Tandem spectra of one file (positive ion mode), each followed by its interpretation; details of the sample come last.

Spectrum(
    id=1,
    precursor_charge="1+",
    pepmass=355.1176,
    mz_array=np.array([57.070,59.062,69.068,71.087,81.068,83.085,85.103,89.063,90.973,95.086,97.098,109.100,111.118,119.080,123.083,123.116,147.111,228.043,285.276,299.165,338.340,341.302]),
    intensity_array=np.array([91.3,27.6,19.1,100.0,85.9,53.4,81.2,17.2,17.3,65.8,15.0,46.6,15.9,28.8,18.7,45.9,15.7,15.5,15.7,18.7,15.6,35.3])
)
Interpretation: Ion formula probably C20H19O6+. This scan alone may not settle the call. Much of the strong signal is not assigned to this ion. Retention 29.4 min.

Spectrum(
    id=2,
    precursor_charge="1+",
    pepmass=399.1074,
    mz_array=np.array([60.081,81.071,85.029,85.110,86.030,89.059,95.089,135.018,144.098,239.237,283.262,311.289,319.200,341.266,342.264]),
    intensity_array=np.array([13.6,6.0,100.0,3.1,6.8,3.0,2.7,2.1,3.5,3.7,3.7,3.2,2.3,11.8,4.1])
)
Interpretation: By mass alone: 85.029 C4H5O2+, 60.081 C3H10N+. Often a marker: 85.029 (the acylcarnitine marker); isomers are possible. No formula scored well. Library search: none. Retention 29.5 min.

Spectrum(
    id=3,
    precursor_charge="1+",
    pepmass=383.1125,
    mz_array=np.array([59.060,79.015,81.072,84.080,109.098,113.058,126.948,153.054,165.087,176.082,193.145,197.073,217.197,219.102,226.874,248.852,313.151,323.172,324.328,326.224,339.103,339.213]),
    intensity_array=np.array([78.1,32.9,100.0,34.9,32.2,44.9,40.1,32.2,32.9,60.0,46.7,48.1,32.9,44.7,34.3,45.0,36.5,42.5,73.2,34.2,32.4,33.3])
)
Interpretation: By mass alone: 84.080 C5H10N+, 59.060 C2H7N2+. Often a marker: 84.080 (lysine or pipecolate immonium); isomers are possible. No formula scored well. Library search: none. Retention 29.4 min.

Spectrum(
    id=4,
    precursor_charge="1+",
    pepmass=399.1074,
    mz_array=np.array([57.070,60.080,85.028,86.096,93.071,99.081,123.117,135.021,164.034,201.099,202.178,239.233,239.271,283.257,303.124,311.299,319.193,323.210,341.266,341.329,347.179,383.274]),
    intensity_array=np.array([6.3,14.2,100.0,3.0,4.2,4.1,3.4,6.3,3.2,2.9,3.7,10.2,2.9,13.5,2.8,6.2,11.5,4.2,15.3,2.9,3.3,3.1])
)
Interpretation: Ion formula probably C21H19O8+. Retention 29.2 min.
Fragment ions: m/z 57.070 C4H9+; m/z 85.028 C4H5O2+; m/z 99.081 C6H11O+

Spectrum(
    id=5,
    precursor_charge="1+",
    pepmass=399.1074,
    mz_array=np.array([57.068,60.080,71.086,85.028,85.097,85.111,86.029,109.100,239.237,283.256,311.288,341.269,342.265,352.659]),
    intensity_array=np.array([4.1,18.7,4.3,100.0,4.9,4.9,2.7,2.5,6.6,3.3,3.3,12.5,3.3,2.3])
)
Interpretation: Ion formula probably C21H19O8+. This scan alone may not settle the call. Retention 29.4 min.
Fragment ions: m/z 71.086 C5H11+; m/z 85.028 C4H5O2+

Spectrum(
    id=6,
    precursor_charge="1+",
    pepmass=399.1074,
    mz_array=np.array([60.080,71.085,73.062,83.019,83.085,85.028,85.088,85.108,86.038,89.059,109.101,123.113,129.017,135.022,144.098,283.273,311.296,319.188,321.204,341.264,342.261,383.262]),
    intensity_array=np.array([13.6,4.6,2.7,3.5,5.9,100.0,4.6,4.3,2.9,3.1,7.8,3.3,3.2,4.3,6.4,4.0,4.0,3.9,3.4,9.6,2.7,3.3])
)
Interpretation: Ion formula probably C21H19O8+. Retention 29.3 min.
Fragment ions: m/z 71.085 C5H11+; m/z 83.085 C6H11+; m/z 85.028 C4H5O2+

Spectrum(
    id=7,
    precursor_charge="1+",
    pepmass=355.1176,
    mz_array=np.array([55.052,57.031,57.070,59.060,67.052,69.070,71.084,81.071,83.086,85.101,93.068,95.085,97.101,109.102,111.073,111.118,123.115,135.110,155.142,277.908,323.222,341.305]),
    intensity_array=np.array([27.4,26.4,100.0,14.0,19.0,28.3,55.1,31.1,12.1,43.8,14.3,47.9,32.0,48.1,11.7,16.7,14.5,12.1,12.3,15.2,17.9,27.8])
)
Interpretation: Ion formula probably C20H19O6+. Retention 29.3 min.

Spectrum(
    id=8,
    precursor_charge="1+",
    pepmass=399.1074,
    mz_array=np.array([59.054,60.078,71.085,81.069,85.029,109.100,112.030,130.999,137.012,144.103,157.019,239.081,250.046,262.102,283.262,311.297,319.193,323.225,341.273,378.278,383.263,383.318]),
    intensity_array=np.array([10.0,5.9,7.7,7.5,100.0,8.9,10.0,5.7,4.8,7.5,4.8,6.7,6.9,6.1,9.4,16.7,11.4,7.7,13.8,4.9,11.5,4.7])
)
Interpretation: Ion formula probably C21H19O8+. Retention 29.1 min.
Fragment ions: m/z 71.085 C5H11+; m/z 85.029 C4H5O2+

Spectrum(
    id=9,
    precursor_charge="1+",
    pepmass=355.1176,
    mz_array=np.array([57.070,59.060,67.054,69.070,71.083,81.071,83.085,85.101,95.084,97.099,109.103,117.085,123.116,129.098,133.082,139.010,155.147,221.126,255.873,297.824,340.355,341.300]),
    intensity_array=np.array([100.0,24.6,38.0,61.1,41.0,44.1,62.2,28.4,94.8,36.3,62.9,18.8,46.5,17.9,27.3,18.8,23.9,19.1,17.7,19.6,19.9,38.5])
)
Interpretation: Ion formula probably C20H19O6+. Retention 29.2 min.

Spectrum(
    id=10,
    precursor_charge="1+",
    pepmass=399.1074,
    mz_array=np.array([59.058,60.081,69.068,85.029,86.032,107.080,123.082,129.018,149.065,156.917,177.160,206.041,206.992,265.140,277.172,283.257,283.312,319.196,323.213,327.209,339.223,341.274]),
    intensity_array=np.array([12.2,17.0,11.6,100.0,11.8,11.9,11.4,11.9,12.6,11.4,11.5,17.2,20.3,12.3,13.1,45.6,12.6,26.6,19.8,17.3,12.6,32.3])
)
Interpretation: Ion formula probably C21H19O8+. Much of the strong signal is not assigned to this ion. Retention 29.0 min.

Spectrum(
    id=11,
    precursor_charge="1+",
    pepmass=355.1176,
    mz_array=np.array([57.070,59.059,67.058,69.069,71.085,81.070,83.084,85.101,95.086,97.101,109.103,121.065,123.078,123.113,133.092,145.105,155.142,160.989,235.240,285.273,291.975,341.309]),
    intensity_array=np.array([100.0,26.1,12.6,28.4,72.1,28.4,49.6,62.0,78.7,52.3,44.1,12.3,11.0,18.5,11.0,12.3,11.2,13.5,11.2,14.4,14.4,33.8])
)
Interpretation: Ion formula probably C20H19O6+. Retention 29.2 min.

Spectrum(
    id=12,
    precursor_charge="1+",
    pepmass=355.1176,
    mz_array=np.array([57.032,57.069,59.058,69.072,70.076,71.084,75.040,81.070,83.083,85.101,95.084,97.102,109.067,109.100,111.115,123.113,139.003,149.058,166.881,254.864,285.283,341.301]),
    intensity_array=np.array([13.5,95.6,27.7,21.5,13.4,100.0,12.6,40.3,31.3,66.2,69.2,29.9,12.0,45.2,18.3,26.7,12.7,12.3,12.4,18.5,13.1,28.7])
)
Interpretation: Ion formula probably C20H19O6+. Retention 29.1 min.

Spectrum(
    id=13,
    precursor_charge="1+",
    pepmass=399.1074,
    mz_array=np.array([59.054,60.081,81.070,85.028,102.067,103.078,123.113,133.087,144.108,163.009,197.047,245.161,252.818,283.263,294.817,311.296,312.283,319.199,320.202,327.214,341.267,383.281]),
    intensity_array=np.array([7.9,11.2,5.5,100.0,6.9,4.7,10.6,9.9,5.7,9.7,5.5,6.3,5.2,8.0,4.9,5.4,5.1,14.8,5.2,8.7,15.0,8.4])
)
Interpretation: Ion formula probably C21H19O8+. Retention 29.2 min.
Fragment ions: m/z 81.070 C6H9+; m/z 85.028 C4H5O2+

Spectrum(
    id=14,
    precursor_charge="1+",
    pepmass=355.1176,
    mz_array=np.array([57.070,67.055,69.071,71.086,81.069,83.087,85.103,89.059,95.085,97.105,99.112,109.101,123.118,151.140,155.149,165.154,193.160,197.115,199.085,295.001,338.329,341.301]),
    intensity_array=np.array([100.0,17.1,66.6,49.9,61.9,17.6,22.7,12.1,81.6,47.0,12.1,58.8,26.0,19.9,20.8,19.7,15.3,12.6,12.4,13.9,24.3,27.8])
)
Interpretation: Ion formula probably C20H19O6+. Retention 29.1 min.

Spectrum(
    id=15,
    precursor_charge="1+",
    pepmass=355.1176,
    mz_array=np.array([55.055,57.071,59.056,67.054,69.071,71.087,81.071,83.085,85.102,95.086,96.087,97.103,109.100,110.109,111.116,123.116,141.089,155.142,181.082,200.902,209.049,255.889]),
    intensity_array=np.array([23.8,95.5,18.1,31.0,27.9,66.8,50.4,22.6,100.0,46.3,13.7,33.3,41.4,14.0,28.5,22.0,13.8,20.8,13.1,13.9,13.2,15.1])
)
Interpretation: Ion formula probably C20H19O6+. This scan alone may not settle the call. Retention 29.4 min.

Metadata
Species: Homo sapiens
MS platform: 6520 Quadrupole Time-of-Flight LC/MS
Study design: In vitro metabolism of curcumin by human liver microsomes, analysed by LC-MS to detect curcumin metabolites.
Preparation in this study: Curcumin incubated with human liver microsomes in vitro; analysed by LC-QTOF MS on an Agilent 6520.
Setting: in vitro incubation
Treatment: curcumin
Material: human liver microsomes
Dataset: curcumin metabolite by human liver microsomes in vitro
Keywords: curcumin, metabolite
